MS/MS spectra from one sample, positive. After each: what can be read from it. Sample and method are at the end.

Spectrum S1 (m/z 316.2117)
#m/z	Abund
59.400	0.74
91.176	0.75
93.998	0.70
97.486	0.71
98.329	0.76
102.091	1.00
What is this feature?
Ion formula probably C16H30NO5+. This scan alone may not settle the call. Much of the strong signal is not assigned to this ion. The spectrum may be mixed. RT 7.8 min. Energy setting: 30.

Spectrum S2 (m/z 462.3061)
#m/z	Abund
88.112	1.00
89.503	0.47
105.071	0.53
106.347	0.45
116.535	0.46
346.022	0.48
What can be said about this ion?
Ion formula probably C23H44NO8+. Another ion of the same compound would help confirm this. Much of the strong signal is not assigned to this ion. The spectrum may be mixed. RT 7.8 min. Energy setting: 30.

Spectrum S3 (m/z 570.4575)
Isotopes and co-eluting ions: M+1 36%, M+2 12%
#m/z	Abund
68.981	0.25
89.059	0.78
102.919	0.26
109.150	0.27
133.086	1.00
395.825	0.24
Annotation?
Likely formula C29H60O9 ([M+NH4]+, ion C29H64NO9+). Class: Organooxygen compounds. This scan alone may not settle the call. (p = 0.86). RT 7.8 min. Energy setting: 30.
Possible structures for C29H60O9 [M+NH4]+ (probability): CCCCCCCCCCCCCOCCOCCOCCOCCOCCOCCOCCOCCO (29%); CC(C)CCCCCCCCCCOCCOCCOCCOCCOCCOCCOCCOCCO (4%); CCCCCCCCCCCCOCC(C)OCCOCCOCCOCCOCCOCCOCCO (3%); other (64%)
Peak formulas, by exact mass: 89.059 = C4H9O2+; 133.086 = C6H13O3+

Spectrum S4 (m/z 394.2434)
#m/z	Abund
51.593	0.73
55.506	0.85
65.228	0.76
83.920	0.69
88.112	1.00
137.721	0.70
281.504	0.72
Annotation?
Ion formula probably C18H36NO8+. Another ion of the same compound would help confirm this. Much of the strong signal is not assigned to this ion. The spectrum may be mixed. RT 7.8 min. Energy setting: 30.

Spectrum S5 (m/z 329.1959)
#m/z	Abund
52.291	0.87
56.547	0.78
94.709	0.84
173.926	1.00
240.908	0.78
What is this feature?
Ion formula probably C17H29O6+. Another ion of the same compound would help confirm this. Much of the strong signal is not assigned to this ion. The spectrum may be mixed. RT 7.8 min. Energy setting: 30.

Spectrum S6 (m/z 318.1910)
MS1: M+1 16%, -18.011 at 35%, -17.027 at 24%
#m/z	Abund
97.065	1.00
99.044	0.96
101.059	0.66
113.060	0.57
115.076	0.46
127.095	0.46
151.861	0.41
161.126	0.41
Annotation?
Ion formula probably C15H28NO6+. (p = 0.87). RT 7.8 min. Energy setting: 30.
Peak formulas, by exact mass: 97.065 = C6H9O+; 99.044 = C5H7O2+; 101.059 = C5H9O2+; 113.060 = C6H9O2+; 115.076 = C6H11O2+

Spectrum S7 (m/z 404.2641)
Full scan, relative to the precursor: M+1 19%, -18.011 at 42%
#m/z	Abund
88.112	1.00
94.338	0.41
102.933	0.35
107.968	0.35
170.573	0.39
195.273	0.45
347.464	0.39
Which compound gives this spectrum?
Ion formula probably C20H38NO7+. This scan alone may not settle the call. Much of the strong signal is not assigned to this ion. RT 7.8 min. Energy setting: 30.

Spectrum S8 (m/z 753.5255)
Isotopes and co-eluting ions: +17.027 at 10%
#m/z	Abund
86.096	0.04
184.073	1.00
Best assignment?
Probably PC 34:5, C42H74NO8P, as [M+H]+. The selected precursor is its M+1 isotope peak. (p = 0.75). RT 7.8 min. Energy setting: 30.

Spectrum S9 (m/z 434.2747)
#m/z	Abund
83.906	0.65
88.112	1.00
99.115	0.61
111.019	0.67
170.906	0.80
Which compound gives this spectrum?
Ion formula probably C21H40NO8+. This scan alone may not settle the call. Much of the strong signal is not assigned to this ion. The spectrum may be mixed. RT 7.8 min. Energy setting: 30.

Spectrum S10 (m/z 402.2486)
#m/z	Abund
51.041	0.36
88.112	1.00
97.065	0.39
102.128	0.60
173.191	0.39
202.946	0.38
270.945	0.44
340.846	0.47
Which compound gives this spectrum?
Ion formula probably C20H36NO7+. Another ion of the same compound would help confirm this. The spectrum may be mixed. RT 7.8 min. Energy setting: 30.

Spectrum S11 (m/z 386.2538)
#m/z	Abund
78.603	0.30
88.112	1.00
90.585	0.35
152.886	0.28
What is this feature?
Composition C20H36NO6+; not identified further. This scan alone may not settle the call. (p = 0.96) The spectrum may be mixed. RT 7.8 min. Energy setting: 30.

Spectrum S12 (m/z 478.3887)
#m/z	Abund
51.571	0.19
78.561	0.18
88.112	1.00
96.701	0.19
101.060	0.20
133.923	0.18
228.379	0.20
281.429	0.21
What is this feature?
Ion formula probably C29H52NO4+. Class: Steroids and steroid derivatives. (p = 0.90) The spectrum may be mixed. RT 7.8 min. Energy setting: 30.
Peak formulas, by exact mass: 88.112 = C5H14N+; 101.060 = C5H9O2+

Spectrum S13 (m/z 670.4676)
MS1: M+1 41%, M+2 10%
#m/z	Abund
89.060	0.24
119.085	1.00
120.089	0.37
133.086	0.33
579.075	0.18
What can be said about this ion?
Ion formula probably C40H64NO7+. This scan alone may not settle the call. (p = 0.75). RT 7.8 min. Energy setting: 30.
Peak formulas, by exact mass: 119.085 = C9H11+

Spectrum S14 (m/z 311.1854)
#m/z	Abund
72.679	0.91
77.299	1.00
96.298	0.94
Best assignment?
Ion formula probably C17H27O5+. Another ion of the same compound would help confirm this. Much of the strong signal is not assigned to this ion. The spectrum may be mixed. RT 7.8 min. Energy setting: 30.

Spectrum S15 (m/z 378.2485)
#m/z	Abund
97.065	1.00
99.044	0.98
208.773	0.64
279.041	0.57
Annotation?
Ion formula probably C18H36NO7+. (p = 0.83) The spectrum may be mixed. RT 7.8 min. Energy setting: 30.
Peak formulas, by exact mass: 97.065 = C6H9O+; 99.044 = C5H7O2+

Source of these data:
Species: Caenorhabditis elegans
MS platform: Thermo Orbitrap ID-X Tribrid
Study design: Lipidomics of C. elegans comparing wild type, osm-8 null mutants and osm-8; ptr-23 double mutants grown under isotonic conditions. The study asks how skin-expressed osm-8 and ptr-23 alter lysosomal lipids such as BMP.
Time: day 1 adult
Medium: NGM plates with OP50, 51 mM NaCl
Genotype: wild type
Method: positive mode lipidomics, C18
Material: whole worms (day 1 adults)
Title: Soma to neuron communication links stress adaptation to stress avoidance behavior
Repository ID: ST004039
